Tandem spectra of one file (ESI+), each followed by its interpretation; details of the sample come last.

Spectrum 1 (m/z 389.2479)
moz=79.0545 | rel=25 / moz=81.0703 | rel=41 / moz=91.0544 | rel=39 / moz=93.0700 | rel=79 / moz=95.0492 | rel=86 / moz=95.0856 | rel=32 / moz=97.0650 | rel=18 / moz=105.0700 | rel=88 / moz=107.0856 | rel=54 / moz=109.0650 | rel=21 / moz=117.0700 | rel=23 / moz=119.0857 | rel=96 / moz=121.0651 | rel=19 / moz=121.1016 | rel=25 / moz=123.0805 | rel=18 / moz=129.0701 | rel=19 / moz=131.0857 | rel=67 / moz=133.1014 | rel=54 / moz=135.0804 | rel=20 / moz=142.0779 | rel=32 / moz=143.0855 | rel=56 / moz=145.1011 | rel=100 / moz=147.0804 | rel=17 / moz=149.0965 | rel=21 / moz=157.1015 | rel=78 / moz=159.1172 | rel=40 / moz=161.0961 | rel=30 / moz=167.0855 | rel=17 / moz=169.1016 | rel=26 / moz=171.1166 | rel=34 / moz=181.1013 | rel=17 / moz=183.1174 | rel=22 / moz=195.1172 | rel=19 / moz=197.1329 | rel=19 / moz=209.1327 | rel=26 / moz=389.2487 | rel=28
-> Ranked ion formulas (unconfirmed): C27H33O2+ (100% of fragment height). If C27H33O2+: fragments: 209.1327 C16H17+, 197.1329 C15H17+, 195.1172 C15H15+, 183.1174 C14H15+, 181.1013 C14H13+, 171.1166 C13H15+, 169.1016 C13H13+, 167.0855 C13H11+, 161.0961 C11H13O+, 159.1172 C12H15+, 157.1015 C12H13+, 149.0965 C10H13O+, 147.0804 C10H11O+, 145.1011 C11H13+, 143.0855 C11H11+, 135.0804 C9H11O+, 133.1014 C10H13+, 131.0857 C10H11+, 129.0701 C10H9+, 123.0805 C8H11O+, 121.1016 C9H13+, 121.0651 C8H9O+, 119.0857 C9H11+, 117.0700 C9H9+, 109.0650 C7H9O+, 107.0856 C8H11+, 105.0700 C8H9+, 97.0650 C6H9O+, 95.0856 C7H11+, 95.0492 C6H7O+, 93.0700 C7H9+, 91.0544 C7H7+, 81.0703 C6H9+, 79.0545 C6H7+. RT 7.1 min.

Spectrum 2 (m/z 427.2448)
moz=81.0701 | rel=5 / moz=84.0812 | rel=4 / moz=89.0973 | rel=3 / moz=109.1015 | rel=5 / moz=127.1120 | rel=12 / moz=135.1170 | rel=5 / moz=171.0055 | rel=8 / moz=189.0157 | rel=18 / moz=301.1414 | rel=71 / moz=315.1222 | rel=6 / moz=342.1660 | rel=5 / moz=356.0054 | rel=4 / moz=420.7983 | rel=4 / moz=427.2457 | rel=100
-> Ion C24H36NaO5+, likely [M+Na]+ of C24H36O5; structure open. Likely class: Benzene and substituted derivatives. RT 7.0 min.
Assigned peaks: 427.2457 = C24H36NaO5+ (precursor); 301.1414 = C16H22NaO4+ (C8H14O lost); 189.0157 = C8H6NaO4+; 135.1170 = C10H15+; 127.1120 = C8H15O+; 109.1015 = C8H13+; 81.0701 = C6H9+
Chance of each structure for C24H36O5 [M+Na]+: 2-O-octanoyl 1-O-octyl benzene-1,2-dicarboxylate, CCCCCCCCOC(=O)c1ccccc1C(=O)OC(=O)CCCCCCC (0.11); CCCCC(CC)COC(=O)c1ccccc1C(=O)OCC(CC)CCC(C)=O (in silico) (0.06); other (0.83)

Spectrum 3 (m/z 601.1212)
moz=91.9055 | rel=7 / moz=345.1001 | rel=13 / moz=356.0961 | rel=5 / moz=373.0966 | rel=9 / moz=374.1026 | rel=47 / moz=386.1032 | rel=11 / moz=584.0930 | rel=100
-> Ranked ion formulas (unconfirmed): C29H21N4O11+ (77% of fragment height). RT 7.4 min.

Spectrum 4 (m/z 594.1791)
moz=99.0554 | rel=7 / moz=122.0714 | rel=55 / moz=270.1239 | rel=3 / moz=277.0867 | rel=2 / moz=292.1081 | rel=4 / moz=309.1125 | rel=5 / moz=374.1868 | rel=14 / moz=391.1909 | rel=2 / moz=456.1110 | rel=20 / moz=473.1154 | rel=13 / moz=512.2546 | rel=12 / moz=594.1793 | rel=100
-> Small ions: 122.0714 C6H8N3+, 99.0554 C4H7N2O+. RT 7.0 min.

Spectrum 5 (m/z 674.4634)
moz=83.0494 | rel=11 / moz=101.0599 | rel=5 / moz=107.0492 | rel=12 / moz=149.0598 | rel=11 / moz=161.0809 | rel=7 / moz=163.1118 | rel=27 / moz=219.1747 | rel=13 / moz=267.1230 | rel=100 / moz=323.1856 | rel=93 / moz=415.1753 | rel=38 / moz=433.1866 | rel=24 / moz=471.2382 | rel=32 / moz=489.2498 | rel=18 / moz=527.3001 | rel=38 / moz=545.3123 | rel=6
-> [M+NH4]+ of C39H60O8, probably CC(C)(C)c1cc(CCC(=O)OCC(CO)(CO)COC(=O)CCc2cc(C(C)(C)C)c(O)c(C(C)(C)C)c2)cc(C(C)(C)C)c1O. Likely class: Benzene and substituted derivatives. RT 7.1 min.
Assigned peaks: 545.3123 = C31H45O8+ (C8H19N lost); 489.2498 = C27H37O8+ (C12H27N lost); 433.1866 = C23H29O8+; 323.1856 = C18H27O5+; 267.1230 = C14H19O5+; 219.1747 = C15H23O+ from *Cc1cc(C(C)(C)C)c(O)c(C(C)(C)C)c1; 163.1118 = C11H15O+; 161.0809 = C7H13O4+; 149.0598 = C9H9O2+; 107.0492 = C7H7O+ hydroxybenzyl; 101.0599 = C5H9O2+; 83.0494 = C5H7O+
Chance of each structure for C39H60O8 [M+NH4]+: CC(C)(C)c1cc(CCC(=O)OCC(CO)(CO)COC(=O)CCc2cc(C(C)(C)C)c(O)c(C(C)(C)C)c2)cc(C(C)(C)C)c1O (0.77); other (0.23)

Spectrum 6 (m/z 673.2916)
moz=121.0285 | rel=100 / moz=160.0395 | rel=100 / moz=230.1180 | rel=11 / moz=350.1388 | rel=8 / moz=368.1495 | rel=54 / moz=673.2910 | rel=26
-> Ranked ion formulas (unconfirmed): C41H41N2O7+ (98% of fragment height). RT 7.3 min.

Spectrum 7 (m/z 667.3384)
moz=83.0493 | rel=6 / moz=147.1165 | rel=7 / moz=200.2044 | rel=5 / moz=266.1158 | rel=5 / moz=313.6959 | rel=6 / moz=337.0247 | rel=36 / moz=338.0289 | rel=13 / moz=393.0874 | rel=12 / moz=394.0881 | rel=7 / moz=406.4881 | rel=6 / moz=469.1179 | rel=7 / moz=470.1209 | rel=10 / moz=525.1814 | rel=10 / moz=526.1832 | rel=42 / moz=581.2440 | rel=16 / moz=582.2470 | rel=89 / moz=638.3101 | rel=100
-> Small ions: 147.1165 C11H15+, 83.0493 C5H7O+. RT 7.3 min.

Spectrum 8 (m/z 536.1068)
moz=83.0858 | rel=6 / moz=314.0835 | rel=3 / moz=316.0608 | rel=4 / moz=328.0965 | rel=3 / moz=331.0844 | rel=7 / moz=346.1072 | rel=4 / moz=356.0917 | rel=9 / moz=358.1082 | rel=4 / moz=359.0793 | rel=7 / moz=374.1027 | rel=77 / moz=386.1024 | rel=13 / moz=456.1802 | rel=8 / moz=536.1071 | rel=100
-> Ranked ion formulas (unconfirmed): C27H19N3NaO8+ (91% of fragment height). Small ions: 83.0858 C6H11+. RT 7.0 min.

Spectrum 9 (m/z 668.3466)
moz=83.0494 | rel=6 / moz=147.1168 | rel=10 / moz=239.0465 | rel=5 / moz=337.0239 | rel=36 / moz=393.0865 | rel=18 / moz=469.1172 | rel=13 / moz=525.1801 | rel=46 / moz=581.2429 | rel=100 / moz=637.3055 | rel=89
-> Ranked ion formulas (unconfirmed): C34H54NO10S+ (96% of fragment height). Mass differences fit CH5N to 637.3055. Small ions: 147.1168 C11H15+, 83.0494 C5H7O+. RT 7.3 min.

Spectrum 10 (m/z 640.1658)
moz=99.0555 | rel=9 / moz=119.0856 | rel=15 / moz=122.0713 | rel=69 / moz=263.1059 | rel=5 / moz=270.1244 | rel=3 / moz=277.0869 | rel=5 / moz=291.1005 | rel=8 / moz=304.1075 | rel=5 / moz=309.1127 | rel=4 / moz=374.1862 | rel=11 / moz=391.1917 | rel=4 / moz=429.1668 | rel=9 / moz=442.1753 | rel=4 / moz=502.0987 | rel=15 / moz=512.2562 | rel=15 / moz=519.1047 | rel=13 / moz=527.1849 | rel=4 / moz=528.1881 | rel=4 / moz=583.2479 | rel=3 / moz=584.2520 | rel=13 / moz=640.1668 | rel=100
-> Small ions: 122.0713 C6H8N3+, 119.0856 C9H11+, 99.0555 C4H7N2O+. RT 7.3 min.

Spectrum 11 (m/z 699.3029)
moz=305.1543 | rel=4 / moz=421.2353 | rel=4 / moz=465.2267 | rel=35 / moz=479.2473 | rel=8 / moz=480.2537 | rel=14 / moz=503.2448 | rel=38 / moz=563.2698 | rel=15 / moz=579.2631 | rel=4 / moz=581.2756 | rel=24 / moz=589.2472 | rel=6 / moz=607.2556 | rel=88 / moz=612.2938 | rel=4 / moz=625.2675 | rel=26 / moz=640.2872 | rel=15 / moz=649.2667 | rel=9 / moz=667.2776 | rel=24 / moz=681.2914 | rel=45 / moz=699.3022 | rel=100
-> Ion C38H43N4O9+, likely [M+H]+ of C38H42N4O9; structure open. Likely class: Tetrapyrroles and derivatives. RT 7.1 min.
Assigned peaks: 699.3022 = C38H43N4O9+ (precursor); 681.2914 = C38H41N4O8+ (H2O lost); 667.2776 = C37H39N4O8+ (CH4O lost); 649.2667 = C37H37N4O7+ (CH6O2 lost); 625.2675 = C35H37N4O7+ (C3H6O2 lost); 607.2556 = C35H35N4O6+ (C3H8O3 lost); 480.2537 = C32H34NO3+; 479.2473 = C35H31N2+; 465.2267 = C28H33O6+; 421.2353 = C22H33N2O6+; 305.1543 = C21H21O2+
Chance of each structure for C38H42N4O9 [M+H]+: COC(=O)CCc1c(CC(=O)OC)c2cc3nc(cc4nc(cc5[nH]c(cc1[nH]2)c(CCC(=O)OC)c5CC(=O)OC)C(C)=C4CO)C(C)=C3C (0.11); COC(=O)CCc1c(CC(=O)OC)c2cc3nc(cc4nc(cc5[nH]c(cc1[nH]2)c(CCC(=O)OC)c5CC(=O)OC)C(CO)=C4C)C(C)=C3C (0.11); COC(=O)CCC1=C(CC(=O)OC)c2cc3[nH]c(cc4nc(cc5[nH]c(cc1n2)c(CCC(=O)OC)c5CC(=O)OC)C(C)(C)C4=O)c(C)c3C (0.08); C=CC1=C(C)C2=NC1=CC1=NC(=CC3=NC4=C(C5=NC(=C2)C(C)C5CCC(=O)OCC(O)CO)C(O)(C(=O)OC)OC(=O)C4=C3C)C(CC)C1C (in silico) (0.06); COC(=O)CCC1=C(CC(=O)OC)c2cc3[nH]c(cc4nc(cc5[nH]c(cc1n2)c(CCC(=O)OC)c5CC(=O)OC)C(=O)C4(C)C)c(C)c3C (0.06); other (0.58)

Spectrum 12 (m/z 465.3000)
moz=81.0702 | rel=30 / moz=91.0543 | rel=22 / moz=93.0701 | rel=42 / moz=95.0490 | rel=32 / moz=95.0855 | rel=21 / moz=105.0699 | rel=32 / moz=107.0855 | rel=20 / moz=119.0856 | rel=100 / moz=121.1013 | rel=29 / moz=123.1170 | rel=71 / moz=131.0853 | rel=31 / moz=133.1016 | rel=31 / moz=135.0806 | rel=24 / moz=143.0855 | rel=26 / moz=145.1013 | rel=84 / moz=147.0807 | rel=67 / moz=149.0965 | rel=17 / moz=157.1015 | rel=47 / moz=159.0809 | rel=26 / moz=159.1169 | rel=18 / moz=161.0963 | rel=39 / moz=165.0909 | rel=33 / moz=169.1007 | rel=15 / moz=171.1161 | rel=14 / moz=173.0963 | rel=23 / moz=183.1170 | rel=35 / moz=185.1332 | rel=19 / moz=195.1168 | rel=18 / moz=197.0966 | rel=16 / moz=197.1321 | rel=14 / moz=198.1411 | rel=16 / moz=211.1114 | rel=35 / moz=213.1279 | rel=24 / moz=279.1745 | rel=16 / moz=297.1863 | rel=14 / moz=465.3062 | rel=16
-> Best ion formula, uncertain: C30H41O4+. RT 7.1 min.
Assigned peaks: 297.1863 = C20H25O2+ (C10H16O2 lost); 279.1745 = C20H23O+ (C10H18O3 lost); 213.1279 = C15H17O+; 211.1114 = C15H15O+; 198.1411 = C15H18+•; 197.1321 = C15H17+; 197.0966 = C14H13O+; 195.1168 = C15H15+; 185.1332 = C14H17+; 183.1170 = C14H15+; 173.0963 = C12H13O+; 171.1161 = C13H15+; 169.1007 = C13H13+; 165.0909 = C10H13O2+; 161.0963 = C11H13O+; 159.1169 = C12H15+; 159.0809 = C11H11O+; 157.1015 = C12H13+; 149.0965 = C10H13O+; 147.0807 = C10H11O+; 145.1013 = C11H13+; 143.0855 = C11H11+; 135.0806 = C9H11O+; 133.1016 = C10H13+; 131.0853 = C10H11+; 123.1170 = C9H15+; 121.1013 = C9H13+; 119.0856 = C9H11+; 107.0855 = C8H11+; 105.0699 = C8H9+; 95.0855 = C7H11+; 95.0490 = C6H7O+; 93.0701 = C7H9+; 91.0543 = C7H7+; 81.0702 = C6H9+

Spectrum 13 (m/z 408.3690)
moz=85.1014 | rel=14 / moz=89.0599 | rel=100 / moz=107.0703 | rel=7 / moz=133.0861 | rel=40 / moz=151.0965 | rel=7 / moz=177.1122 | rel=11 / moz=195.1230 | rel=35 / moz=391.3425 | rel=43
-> [M+NH4]+ of C22H46O5; a weak lead is 2-[2-[2-(2-tetradecoxyethoxy)ethoxy]ethoxy]ethanol, CCCCCCCCCCCCCCOCCOCCOCCOCCO or something close to it. Likely class: Organooxygen compounds. RT 7.0 min.
Assigned peaks: 391.3425 = C22H47O5+ (NH3 lost); 195.1230 = C8H19O5+; 151.0965 = C6H15O4+; 107.0703 = C4H11O3+; 85.1014 = C6H13+
Chance of each structure for C22H46O5 [M+NH4]+: 2-[2-[2-(2-tetradecoxyethoxy)ethoxy]ethoxy]ethanol, CCCCCCCCCCCCCCOCCOCCOCCOCCO (0.68); other (0.32)

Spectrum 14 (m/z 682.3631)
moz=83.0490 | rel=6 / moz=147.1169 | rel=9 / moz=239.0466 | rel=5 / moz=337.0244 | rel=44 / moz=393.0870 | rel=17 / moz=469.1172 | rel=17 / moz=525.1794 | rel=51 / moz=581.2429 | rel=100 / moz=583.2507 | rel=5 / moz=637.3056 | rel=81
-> Ranked ion formulas (unconfirmed): C29H57NNaO15+ (80% of fragment height). Mass differences fit C2H7N to 637.3056. Small ions: 147.1169 C11H15+, 83.0490 C5H7O+. RT 7.3 min.

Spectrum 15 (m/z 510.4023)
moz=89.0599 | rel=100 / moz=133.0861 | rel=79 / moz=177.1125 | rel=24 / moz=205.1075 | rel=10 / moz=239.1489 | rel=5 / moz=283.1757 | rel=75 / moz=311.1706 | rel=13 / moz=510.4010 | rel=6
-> Ion C26H56NO8+, likely [M+NH4]+ of C26H52O8; structure open. RT 7.0 min.
Assigned peaks: 510.4010 = C26H56NO8+ (precursor); 311.1706 = C13H27O8+ (C13H29N lost); 283.1757 = C12H27O7+; 239.1489 = C10H23O6+; 205.1075 = C9H17O5+; 177.1125 = C8H17O4+; 133.0861 = C6H13O3+; 89.0599 = C4H9O2+

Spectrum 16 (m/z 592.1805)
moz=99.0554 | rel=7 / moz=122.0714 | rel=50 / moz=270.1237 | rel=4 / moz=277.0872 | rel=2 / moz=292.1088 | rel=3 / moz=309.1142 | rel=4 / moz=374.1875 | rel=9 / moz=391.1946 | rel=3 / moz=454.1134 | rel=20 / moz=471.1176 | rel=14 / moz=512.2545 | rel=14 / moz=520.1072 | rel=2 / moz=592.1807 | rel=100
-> Small ions: 122.0714 C6H8N3+, 99.0554 C4H7N2O+. RT 7.0 min.

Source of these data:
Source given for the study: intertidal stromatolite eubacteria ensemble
MS platform: Q Exactive
Preparation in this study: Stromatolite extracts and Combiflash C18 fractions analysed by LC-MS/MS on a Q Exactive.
Setting: intertidal pool
Title: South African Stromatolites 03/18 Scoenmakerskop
